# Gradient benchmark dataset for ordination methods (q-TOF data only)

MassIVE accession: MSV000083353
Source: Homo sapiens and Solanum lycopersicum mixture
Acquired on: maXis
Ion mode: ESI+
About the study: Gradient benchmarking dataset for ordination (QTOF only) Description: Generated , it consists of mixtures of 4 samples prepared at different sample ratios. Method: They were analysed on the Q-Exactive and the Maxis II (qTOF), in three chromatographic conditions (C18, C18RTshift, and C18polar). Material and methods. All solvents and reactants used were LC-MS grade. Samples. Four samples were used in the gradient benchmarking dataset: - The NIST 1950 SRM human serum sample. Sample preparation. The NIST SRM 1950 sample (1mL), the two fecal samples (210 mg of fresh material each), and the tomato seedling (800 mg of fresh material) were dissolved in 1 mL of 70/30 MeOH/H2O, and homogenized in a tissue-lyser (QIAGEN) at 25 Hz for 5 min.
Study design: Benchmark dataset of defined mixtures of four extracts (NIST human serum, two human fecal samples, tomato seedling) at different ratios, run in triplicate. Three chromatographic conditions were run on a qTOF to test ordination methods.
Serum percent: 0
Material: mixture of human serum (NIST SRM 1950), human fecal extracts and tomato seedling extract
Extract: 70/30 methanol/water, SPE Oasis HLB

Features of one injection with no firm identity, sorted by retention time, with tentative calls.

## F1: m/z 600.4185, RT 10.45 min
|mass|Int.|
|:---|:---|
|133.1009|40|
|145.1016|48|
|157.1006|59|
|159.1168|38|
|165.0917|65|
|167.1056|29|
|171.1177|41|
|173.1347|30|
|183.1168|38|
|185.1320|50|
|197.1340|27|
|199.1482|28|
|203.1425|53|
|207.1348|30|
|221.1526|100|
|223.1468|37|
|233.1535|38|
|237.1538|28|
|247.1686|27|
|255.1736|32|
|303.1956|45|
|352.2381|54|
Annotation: Fragments with one fitting formula: 171.1177 C13H15+, 159.1168 C12H15+, 157.1006 C12H13+, 145.1016 C11H13+, 133.1009 C10H13+.

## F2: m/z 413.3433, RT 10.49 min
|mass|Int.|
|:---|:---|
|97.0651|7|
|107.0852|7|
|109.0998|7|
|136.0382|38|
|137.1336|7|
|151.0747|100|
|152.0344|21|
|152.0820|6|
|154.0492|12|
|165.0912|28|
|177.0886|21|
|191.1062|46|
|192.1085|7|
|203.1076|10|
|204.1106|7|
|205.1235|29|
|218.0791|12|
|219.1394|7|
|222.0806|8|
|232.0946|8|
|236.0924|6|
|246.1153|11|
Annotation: Tentative composition C28H45O2+. Confidence 0.51.
Structure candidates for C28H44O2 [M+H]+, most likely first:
  CC(C)=CCCC(C)CCCC(C)=CCCC1(C)CCc2cc(O)c(C)c(C)c2O1, p=36%
  CC(=CCCC1(C)CCc2c(C)c(O)cc(C)c2O1)CCC=C(C)CCCC(C)C, p=9%
  none of these, p=55%
Assigned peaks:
  97.0651 = C6H9O+
  107.0852 = C8H11+
  137.1336 = C10H17+
  151.0747 = C9H11O2+
  165.0912 = C10H13O2+
  191.1062 = C12H15O2+
  203.1076 = C13H15O2+
  205.1235 = C13H17O2+
  219.1394 = C14H19O2+

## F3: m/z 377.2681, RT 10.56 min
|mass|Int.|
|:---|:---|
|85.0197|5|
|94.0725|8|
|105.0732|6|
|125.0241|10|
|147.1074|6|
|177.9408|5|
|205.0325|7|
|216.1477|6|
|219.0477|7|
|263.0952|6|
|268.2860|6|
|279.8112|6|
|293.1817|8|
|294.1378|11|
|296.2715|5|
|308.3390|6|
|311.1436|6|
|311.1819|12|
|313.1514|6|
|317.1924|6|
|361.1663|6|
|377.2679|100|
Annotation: Tentative composition C23H37O4+. A better scan would help confirm this.

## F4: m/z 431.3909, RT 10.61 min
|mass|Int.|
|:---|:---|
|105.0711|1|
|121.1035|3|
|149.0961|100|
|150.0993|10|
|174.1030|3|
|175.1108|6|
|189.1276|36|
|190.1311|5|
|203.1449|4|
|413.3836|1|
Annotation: [M+H]+ of C29H50O2; a weak lead is alpha-Tocopherol, Cc1c(C)c2c(c(C)c1O)CCC(C)(CCCC(C)CCCC(C)CCCC(C)C)O2 or something close to it. Class: Prenol lipids. Confidence 0.59.
Structure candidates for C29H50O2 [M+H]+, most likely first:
  alpha-Tocopherol, Cc1c(C)c2c(c(C)c1O)CCC(C)(CCCC(C)CCCC(C)CCCC(C)C)O2, p=6%
  Cc1cc(C)c2c(c1C)OC(C)(CCCC(C)CCCC(C)CCCC(C)C)C(O)C2, p=6%
  Cc1cc(C)c2c(c1C)OC(C)(CCCC(C)CCCC(C)CCCC(C)CO)CC2 (in silico), p=6%
  Cc1c(C)c2c(c(C)c1O)CC(C)(CCCC(C)CCCC(C)CCCC(C)C)OC2, p=4%
  none of these, p=78%
Assigned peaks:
  149.0961 = C10H13O+
  175.1108 = C12H15O+
  189.1276 = C13H17O+

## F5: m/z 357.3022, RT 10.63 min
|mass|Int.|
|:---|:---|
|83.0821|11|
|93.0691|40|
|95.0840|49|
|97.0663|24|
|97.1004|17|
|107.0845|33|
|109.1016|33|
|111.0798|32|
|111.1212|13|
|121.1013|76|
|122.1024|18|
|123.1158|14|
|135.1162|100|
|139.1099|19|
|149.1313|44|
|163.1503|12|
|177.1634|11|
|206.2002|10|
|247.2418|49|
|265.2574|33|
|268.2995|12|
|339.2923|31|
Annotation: Likely formula C21H40O4 ([M+H]+, ion C21H41O4+). A better scan would help confirm this. Confidence 0.81.
Assigned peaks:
  93.0691 = C7H9+
  97.1004 = C7H13+
  109.1016 = C8H13+
  111.0798 = C7H11O+
  121.1013 = C9H13+
  135.1162 = C10H15+
  177.1634 = C13H21+
  247.2418 = C18H31+

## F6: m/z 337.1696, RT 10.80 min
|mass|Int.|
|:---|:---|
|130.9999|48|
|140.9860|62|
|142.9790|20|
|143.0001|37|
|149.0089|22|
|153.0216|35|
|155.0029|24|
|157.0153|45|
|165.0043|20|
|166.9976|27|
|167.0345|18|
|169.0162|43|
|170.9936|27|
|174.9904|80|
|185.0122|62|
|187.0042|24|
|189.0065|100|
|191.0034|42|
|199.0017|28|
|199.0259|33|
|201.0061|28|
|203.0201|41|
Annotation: Reads as metal adduct ion. Confidence 0.71.

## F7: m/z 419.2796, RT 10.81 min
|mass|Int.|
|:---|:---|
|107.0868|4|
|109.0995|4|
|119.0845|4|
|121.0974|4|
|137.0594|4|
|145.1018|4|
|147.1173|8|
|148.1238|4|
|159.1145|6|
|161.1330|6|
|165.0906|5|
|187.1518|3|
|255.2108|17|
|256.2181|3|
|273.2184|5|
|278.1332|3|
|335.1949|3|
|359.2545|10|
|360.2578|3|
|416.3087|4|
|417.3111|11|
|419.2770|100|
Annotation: Losses from the precursor: C6H10O4 to 273.2184. Fragments with one fitting formula: 161.1330 C12H17+, 147.1173 C11H15+, 145.1018 C11H13+.

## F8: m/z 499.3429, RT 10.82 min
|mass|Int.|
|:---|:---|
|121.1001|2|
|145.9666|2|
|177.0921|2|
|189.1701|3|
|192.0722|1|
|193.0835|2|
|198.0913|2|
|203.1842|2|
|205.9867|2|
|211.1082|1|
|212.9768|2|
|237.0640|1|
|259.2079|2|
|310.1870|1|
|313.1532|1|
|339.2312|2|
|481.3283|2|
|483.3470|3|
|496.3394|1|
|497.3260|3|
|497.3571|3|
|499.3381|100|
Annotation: Tentative composition C29H48NaO5+. A better scan would help confirm this.

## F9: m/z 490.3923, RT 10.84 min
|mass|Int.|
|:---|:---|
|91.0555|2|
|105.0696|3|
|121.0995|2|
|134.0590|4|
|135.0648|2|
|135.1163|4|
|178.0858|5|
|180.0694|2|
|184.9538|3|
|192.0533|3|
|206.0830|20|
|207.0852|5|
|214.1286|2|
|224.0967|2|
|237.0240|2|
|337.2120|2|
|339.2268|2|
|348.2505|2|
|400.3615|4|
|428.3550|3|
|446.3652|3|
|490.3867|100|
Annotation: Tentative composition C30H52NO4+.

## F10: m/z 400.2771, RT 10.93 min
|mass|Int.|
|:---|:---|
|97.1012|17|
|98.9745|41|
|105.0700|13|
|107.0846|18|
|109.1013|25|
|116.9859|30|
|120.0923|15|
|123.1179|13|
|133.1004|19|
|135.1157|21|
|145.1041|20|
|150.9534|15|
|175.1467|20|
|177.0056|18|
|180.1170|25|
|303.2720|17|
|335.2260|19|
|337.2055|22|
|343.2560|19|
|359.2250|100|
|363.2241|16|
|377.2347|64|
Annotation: Fragments with one fitting formula: 133.1004 C10H13+, 109.1013 C8H13+, 105.0700 C8H9+, 97.1012 C7H13+.

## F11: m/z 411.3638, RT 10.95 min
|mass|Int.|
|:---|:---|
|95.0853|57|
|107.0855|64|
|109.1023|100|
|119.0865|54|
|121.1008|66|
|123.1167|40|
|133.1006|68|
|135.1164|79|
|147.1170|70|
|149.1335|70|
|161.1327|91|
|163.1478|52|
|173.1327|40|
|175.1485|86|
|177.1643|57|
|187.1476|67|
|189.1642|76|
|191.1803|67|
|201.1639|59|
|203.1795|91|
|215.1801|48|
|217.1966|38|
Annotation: Likely formula C29H46O ([M+H]+, ion C29H47O+). Class: Prenol lipids. Confidence 0.83.
Structure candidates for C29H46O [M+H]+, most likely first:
  CC1(C)CCC2CCC3(C)C(=CCC4C5(C)CCC(=O)C(C)(C)C5CCC43C)C2C1, p=26%
  CC1CCC2(C)CCC3(C)C(=CCC4C5(C)CCC(=O)C(C)C5CCC43C)C2C1C, p=3%
  none of these, p=71%
Assigned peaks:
  95.0853 = C7H11+
  107.0855 = C8H11+
  119.0865 = C9H11+
  121.1008 = C9H13+
  123.1167 = C9H15+
  133.1006 = C10H13+
  135.1164 = C10H15+
  147.1170 = C11H15+
  149.1335 = C11H17+
  161.1327 = C12H17+
  163.1478 = C12H19+
  173.1327 = C13H17+
  175.1485 = C13H19+
  177.1643 = C13H21+
  187.1476 = C14H19+
  189.1642 = C14H21+
  191.1803 = C14H23+
  201.1639 = C15H21+
  203.1795 = C15H23+
  215.1801 = C16H23+

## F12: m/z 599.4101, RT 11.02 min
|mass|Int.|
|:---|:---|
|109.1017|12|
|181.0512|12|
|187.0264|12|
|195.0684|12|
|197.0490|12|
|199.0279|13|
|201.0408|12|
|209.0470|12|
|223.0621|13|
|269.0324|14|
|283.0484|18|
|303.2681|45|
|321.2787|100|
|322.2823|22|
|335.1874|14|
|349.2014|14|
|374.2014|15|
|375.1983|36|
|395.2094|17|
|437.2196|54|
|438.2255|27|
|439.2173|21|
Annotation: Fragments with one fitting formula: 109.1017 C8H13+.

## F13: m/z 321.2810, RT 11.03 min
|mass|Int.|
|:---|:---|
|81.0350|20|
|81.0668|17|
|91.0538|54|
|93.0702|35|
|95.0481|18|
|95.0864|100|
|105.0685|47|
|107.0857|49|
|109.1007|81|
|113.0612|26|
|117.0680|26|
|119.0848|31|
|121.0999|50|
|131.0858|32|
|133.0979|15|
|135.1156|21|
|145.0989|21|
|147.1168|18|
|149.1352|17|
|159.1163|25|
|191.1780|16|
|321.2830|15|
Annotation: Likely formula C21H36O2 ([M+H]+, ion C21H37O2+). Confidence 0.88.
Structure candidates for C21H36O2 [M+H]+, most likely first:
  pregnanediol, CC(O)C1CCC2C3CCC4CC(O)CCC4(C)C3CCC12C, p=10%
  bolasterone m, CC1CC2CC(O)CCC2(C)C2CCC3(C)C(CCC3(C)O)C12, p=6%
  CC12CCCC(CO)C1CCC1C2CCC2(C)C1CCC2(C)O, p=4%
  none of these, p=80%
Assigned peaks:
  91.0538 = C7H7+
  93.0702 = C7H9+
  95.0864 = C7H11+
  107.0857 = C8H11+
  109.1007 = C8H13+
  119.0848 = C9H11+
  131.0858 = C10H11+
  147.1168 = C11H15+
  159.1163 = C12H15+

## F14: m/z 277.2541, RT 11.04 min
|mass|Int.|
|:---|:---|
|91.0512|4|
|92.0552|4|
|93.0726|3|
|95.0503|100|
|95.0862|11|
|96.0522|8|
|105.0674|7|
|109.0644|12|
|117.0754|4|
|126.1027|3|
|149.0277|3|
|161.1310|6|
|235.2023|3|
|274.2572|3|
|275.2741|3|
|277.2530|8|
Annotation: The ion is C19H33O+. A better scan would help confirm this.

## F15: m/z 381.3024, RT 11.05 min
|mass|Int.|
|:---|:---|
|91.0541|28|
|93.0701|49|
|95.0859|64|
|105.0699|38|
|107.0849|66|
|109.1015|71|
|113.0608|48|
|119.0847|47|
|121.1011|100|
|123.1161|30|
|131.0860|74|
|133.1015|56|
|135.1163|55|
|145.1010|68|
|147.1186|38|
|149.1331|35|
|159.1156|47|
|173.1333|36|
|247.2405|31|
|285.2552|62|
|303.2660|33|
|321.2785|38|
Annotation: Likely formula C23H40O4 ([M+H]+, ion C23H41O4+). Confidence 0.70.
Assigned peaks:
  91.0541 = C7H7+
  93.0701 = C7H9+
  95.0859 = C7H11+
  105.0699 = C8H9+
  107.0849 = C8H11+
  109.1015 = C8H13+
  119.0847 = C9H11+
  121.1011 = C9H13+
  123.1161 = C9H15+
  131.0860 = C10H11+
  133.1015 = C10H13+
  135.1163 = C10H15+
  145.1010 = C11H13+
  149.1331 = C11H17+
  173.1333 = C13H17+
  321.2785 = C21H37O2+ (C2H4O2 lost)

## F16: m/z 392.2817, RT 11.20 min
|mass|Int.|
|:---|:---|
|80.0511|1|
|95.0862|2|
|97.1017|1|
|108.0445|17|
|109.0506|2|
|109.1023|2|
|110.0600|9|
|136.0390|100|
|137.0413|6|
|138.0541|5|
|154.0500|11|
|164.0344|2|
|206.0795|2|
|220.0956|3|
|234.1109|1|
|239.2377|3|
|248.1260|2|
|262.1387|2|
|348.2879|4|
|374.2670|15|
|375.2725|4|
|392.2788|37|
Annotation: [M+H]+ of C23H37NO4; probably 5-(hexadecanoylamino)-2-hydroxybenzoic acid, CCCCCCCCCCCCCCCC(=O)Nc1ccc(O)c(C(=O)O)c1 or a near isomer. Class: Benzene and substituted derivatives. Confidence 0.75.
Structure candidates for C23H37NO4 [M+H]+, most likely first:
  5-(hexadecanoylamino)-2-hydroxybenzoic acid, CCCCCCCCCCCCCCCC(=O)Nc1ccc(O)c(C(=O)O)c1, p=75%
  none of these, p=25%
Assigned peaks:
  108.0445 = C6H6NO+
  110.0600 = C6H8NO+
  136.0390 = C7H6NO2+
  138.0541 = C7H8NO2+
  154.0500 = C7H8NO3+
  374.2670 = C23H36NO3+ (H2O lost)
  392.2788 = precursor

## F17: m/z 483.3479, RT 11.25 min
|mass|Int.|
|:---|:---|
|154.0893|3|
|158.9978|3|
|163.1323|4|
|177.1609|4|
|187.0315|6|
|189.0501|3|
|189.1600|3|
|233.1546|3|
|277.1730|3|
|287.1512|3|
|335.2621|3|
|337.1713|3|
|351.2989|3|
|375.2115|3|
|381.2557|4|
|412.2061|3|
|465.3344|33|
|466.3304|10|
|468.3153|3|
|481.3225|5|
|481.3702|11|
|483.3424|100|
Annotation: Likely formula C29H48O4 ([M+Na]+, ion C29H48NaO4+). Class: Prenol lipids. This ion alone may not settle the call. Confidence 0.75.
Assigned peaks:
  163.1323 = C8H19O3+
  233.1546 = C15H21O2+
  465.3344 = C29H46NaO3+ (H2O lost)
  483.3424 = precursor

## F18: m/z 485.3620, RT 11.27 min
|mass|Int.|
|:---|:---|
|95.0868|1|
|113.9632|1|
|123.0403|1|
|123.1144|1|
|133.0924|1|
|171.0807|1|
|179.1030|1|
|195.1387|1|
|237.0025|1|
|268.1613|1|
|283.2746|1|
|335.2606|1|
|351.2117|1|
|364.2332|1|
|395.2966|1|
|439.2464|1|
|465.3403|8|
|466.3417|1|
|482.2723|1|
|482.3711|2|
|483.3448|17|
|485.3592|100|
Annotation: The ion is C29H50NaO4+. This ion alone may not settle the call.

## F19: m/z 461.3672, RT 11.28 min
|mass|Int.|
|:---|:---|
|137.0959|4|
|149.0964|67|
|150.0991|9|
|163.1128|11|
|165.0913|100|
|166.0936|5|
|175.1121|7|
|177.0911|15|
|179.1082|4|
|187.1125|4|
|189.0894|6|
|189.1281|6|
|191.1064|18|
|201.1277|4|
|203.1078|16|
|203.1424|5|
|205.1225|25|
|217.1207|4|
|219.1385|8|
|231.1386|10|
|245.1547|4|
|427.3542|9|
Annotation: Likely formula C29H48O4 ([M+H]+, ion C29H49O4+). Class: Prenol lipids. Confidence 0.79.
Structure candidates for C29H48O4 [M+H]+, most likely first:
  13'-carboxy-alpha-tocopherol, Cc1c(C)c2c(c(C)c1O)CCC(C)(CCCC(C)CCCC(C)CCCC(C)C(=O)O)O2, p=13%
  Cc1c(C)c2c(c(C)c1O)CC1(OO1)C(C)(CCCC(C)CCCC(C)CCCC(C)C)O2, p=8%
  CCCC(Oc1c(C)c(C)c2c(c1C)CCC(C)(CCCC(C)CCCC(C)C)O2)C(=O)O, p=6%
  none of these, p=73%
Assigned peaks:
  149.0964 = C10H13O+
  163.1128 = C11H15O+
  165.0913 = C10H13O2+
  175.1121 = C12H15O+
  177.0911 = C11H13O2+
  189.1281 = C13H17O+
  191.1064 = C12H15O2+
  201.1277 = C14H17O+
  203.1078 = C13H15O2+
  203.1424 = C14H19O+
  205.1225 = C13H17O2+
  219.1385 = C14H19O2+
  231.1386 = C15H19O2+

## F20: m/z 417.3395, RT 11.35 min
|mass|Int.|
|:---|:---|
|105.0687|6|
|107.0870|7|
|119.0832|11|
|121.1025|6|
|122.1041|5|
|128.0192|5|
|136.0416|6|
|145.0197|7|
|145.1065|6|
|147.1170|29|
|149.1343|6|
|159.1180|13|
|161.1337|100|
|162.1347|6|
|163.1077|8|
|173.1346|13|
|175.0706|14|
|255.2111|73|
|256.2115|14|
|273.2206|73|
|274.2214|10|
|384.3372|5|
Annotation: Likely formula C27H44O3 ([M+H]+, ion C27H45O3+). A better scan would help confirm this. Confidence 0.81.
Structure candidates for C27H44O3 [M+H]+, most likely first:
  Tigogenin, CC1CCC2(OC1)OC1CC3C4CCC5CC(O)CCC5(C)C4CCC3(C)C1C2C, p=23%
  CC1=C(CCC(C)CO)OC2CC3C4CCC5CC(O)CCC5(C)C4CCC3(C)C12, p=10%
  CC1CCC2(OC1)OC1CC3C4CCC5CCCCC5(C)C4CC(O)C3(C)C1C2C, p=6%
  CC1CCC2(OC1)OC1CC3C4CCC5CCC(O)CC5(C)C4CCC3(C)C1C2C, p=3%
  CC1COC2(CC3C(CC4C5CCC6CC(O)CCC6(C)C5CCC34C)O2)C(C)C1, p=3%
  none of these, p=55%
Assigned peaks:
  147.1170 = C11H15+
  255.2111 = C19H27+
  273.2206 = C19H29O+

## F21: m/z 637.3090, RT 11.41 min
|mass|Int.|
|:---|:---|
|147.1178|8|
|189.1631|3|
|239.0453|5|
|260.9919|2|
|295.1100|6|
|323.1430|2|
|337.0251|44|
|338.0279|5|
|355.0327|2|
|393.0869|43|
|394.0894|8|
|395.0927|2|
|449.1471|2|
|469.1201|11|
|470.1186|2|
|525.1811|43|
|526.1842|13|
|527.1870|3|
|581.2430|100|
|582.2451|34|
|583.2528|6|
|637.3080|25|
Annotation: Tentative composition C33H51O8P2+. Confidence 0.58.
Structure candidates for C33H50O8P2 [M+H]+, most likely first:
  CC(C)(C)c1ccc(OP2(=O)OCC3(CO2)COP(=O)(Oc2ccc(C(C)(C)C)cc2C(C)(C)C)OC3)c(C(C)(C)C)c1, p=47%
  none of these, p=53%
Assigned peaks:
  147.1178 = C11H15+
  239.0453 = C4H17O7P2+
  295.1100 = C15H20O4P+
  393.0869 = C15H23O8P2+
  469.1201 = C21H27O8P2+
  525.1811 = C25H35O8P2+
  581.2430 = C29H43O8P2+ (C4H8 lost)
  637.3080 = precursor

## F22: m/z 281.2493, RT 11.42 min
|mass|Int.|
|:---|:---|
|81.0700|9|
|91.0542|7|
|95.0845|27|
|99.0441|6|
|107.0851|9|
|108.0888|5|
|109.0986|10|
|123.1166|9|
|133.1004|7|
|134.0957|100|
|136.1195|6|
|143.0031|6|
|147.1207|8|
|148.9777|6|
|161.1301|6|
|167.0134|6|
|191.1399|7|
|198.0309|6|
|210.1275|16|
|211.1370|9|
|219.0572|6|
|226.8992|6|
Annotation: Tentative composition C18H33O2+. Some main peaks are unassigned, so the spectrum may be mixed.
